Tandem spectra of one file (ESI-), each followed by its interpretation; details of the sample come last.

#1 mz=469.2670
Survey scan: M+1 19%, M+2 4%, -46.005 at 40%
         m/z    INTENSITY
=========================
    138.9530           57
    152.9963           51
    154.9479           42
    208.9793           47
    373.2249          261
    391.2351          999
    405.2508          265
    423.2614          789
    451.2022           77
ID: Losses from the precursor: CH2O2 to 423.2614, CH2O2 + H2O to 405.2508. Formula candidates: C21H41O11- (score 0.85, explains 58%). Assuming C21H41O11-: assigned ions: 423.2614 C20H39O9-, 405.2508 C20H37O8-, 391.2351 C19H35O8-, 373.2249 C19H33O7-. RT 10.1 min. Energy setting: 40.

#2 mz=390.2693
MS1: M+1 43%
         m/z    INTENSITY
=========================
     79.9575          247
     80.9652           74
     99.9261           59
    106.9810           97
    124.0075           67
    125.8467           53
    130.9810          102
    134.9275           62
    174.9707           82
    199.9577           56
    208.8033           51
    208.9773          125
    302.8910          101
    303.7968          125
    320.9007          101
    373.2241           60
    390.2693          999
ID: Ion formula C20H40NO4S-; adduct and structure open. A better scan would help confirm this. RT 10.1 min. Energy setting: 40.

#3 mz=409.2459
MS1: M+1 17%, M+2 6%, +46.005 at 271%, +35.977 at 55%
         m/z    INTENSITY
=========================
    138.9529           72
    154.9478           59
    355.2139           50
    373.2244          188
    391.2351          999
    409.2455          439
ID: Losses from the precursor: H2O to 391.2351, 2 H2O to 373.2244. Formula candidates: C19H37O9- (score 0.65, explains 69%); C20H33N4O5- (score 0.26, explains 69%); C20H41O4S2- (score 0.09, explains 96%). Top candidate: [M-H]- of C19H38O9. Assuming C19H37O9-: main product ions: 391.2351 C19H35O8-, 373.2244 C19H33O7-, 355.2139 C19H31O6-. RT 10.2 min. Energy setting: 40.

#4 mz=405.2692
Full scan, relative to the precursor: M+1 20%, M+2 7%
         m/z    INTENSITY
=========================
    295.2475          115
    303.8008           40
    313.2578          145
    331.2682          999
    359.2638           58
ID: Losses from the precursor: C2H2O3 to 331.2682. Formula candidates: C21H41O5S- (score 0.66, explains 62%). Assuming C21H41O5S-: fragments: 359.2638 C20H39O3S-, 331.2682 C19H39O2S-, 313.2578 C19H37OS-, 295.2475 C19H35S-. RT 10.2 min. Energy setting: 40.

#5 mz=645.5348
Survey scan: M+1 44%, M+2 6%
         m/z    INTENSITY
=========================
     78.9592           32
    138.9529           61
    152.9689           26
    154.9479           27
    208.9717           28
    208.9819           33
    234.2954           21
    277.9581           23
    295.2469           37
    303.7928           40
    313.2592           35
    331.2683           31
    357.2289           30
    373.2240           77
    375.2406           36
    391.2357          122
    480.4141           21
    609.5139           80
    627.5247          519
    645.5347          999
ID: Likely inorganic or metal-containing ion. (p = 0.80). RT 10.2 min. Energy setting: 40.

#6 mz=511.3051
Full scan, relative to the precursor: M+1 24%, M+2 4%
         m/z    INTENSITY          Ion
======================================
     78.9592          193       O3P-
     94.8857           43
    132.9671           43
    133.0176           46
    152.9965          216   C3H6O5P-
    195.0068           72   C5H8O6P-
    208.9725           59
    208.9827           73
    283.2647          999  C18H35O2-
    303.8036          110
    479.2757          247
    511.3055          146 C24H48O9P- (precursor)
ID: [M+CH3COO]- of C22H45O7P; a weak lead is CCCCCCCCCCCCCCCCCC(=O)OCC(O)COP(=O)(O)OC or something close to it. Class: Glycerophospholipids. This ion alone may not settle the call. (p = 0.59). RT 10.2 min. Energy setting: 40.

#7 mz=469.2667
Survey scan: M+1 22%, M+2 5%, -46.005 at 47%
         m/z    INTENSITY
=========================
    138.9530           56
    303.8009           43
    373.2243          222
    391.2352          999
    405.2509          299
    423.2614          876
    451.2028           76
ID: Losses from the precursor: CH2O2 to 423.2614, CH2O2 + H2O to 405.2509. Formula candidates: C21H41O11- (score 0.87, explains 64%); C22H37N4O7- (score 0.12, explains 64%). Assuming C21H41O11-: fragments: 423.2614 C20H39O9-, 405.2509 C20H37O8-, 391.2352 C19H35O8-, 373.2243 C19H33O7-. RT 10.2 min. Energy setting: 40.

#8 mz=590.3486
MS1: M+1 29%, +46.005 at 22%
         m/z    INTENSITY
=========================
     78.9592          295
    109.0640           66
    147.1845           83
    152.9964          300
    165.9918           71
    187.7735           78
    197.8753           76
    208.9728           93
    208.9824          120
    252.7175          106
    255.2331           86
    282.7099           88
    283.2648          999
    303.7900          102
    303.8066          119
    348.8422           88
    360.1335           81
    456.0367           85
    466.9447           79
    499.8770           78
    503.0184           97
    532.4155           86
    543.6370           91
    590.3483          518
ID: Formula candidates: C29H53NO9P- (score 0.48, explains 42%). RT 10.2 min. Energy setting: 40.

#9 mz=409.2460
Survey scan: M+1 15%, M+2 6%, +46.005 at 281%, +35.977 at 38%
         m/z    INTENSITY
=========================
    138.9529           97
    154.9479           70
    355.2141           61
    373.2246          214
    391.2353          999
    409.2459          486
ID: Losses from the precursor: H2O to 391.2353, 2 H2O to 373.2246. Formula candidates: C19H37O9- (score 0.57, explains 68%); C20H33N4O5- (score 0.37, explains 68%). Top candidate: [M-H]- of C19H38O9. Assuming C19H37O9-: fragments: 391.2353 C19H35O8-, 373.2246 C19H33O7-, 355.2141 C19H31O6-. RT 10.2 min. Energy setting: 40.

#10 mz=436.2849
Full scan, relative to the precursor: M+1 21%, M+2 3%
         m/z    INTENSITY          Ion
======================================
     78.9592          999       O3P-
    122.0015           43  C2H5NO3P-
    140.0123          185  C2H7NO4P-
    196.0386          244 C5H11NO5P-
    239.2385          168   C16H31O-
    436.2844          846 C21H43NO6P- (precursor)
ID: A weak lead: LPE O-16:1, C21H44NO6P, [M-H]-. (p = 0.52). RT 10.3 min. Energy setting: 40.

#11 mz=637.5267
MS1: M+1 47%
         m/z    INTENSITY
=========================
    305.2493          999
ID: Formula candidates: C35H73O9- (score 0.71, explains 84%). RT 10.3 min. Energy setting: 40.

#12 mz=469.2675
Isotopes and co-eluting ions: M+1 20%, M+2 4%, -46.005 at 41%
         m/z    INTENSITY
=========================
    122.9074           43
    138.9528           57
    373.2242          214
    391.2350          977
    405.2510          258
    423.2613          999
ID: Losses from the precursor: CH2O2 to 423.2613, CH2O2 + H2O to 405.2510. Formula candidates: C22H45O6S2- (score 0.17, explains 68%). RT 10.3 min. Energy setting: 40.

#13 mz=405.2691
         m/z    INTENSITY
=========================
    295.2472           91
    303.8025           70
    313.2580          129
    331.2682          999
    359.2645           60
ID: Losses from the precursor: C2H2O3 to 331.2682. Formula candidates: C21H41O5S- (score 0.56, explains 63%). Assuming C21H41O5S-: main product ions: 359.2645 C20H39O3S-, 331.2682 C19H39O2S-, 313.2580 C19H37OS-, 295.2472 C19H35S-. The spectrum may be mixed. RT 10.3 min. Energy setting: 40.

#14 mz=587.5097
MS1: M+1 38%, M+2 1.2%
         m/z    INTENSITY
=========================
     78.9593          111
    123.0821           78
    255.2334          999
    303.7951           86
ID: Formula candidates: C35H71O4S- (score 0.13, explains 47%). RT 10.3 min. Energy setting: 40.

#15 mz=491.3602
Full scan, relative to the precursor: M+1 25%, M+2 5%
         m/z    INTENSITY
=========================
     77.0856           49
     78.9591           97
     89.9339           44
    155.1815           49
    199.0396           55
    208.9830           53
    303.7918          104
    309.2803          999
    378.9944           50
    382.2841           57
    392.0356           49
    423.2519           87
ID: Formula candidates: C26H51O8- (score 0.40, explains 33%). RT 10.3 min. Energy setting: 40.

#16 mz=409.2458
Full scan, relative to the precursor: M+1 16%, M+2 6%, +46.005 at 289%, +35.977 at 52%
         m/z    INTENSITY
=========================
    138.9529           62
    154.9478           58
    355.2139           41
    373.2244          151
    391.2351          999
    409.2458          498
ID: Losses from the precursor: H2O to 391.2351, 2 H2O to 373.2244. Formula candidates: C19H37O9- (score 0.75, explains 70%); C20H33N4O5- (score 0.17, explains 65%). Top candidate: [M-H]- of C19H38O9. Assuming C19H37O9-: peaks explained: 391.2351 C19H35O8-, 373.2244 C19H33O7-, 355.2139 C19H31O6-. RT 10.3 min. Energy setting: 40.

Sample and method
Sample origin: Homo sapiens
MS platform: Thermo Q Exactive HF-X Orbitrap
Run details: material: monocytes (cultured cells); treatment: untreated control; method: reversed phase C18, negative mode; chromatography: Reversed phase; ACQUITY UPLC BEH C18 (100 x 2.1mm,1.7um); sample source: Cultured cells
Study: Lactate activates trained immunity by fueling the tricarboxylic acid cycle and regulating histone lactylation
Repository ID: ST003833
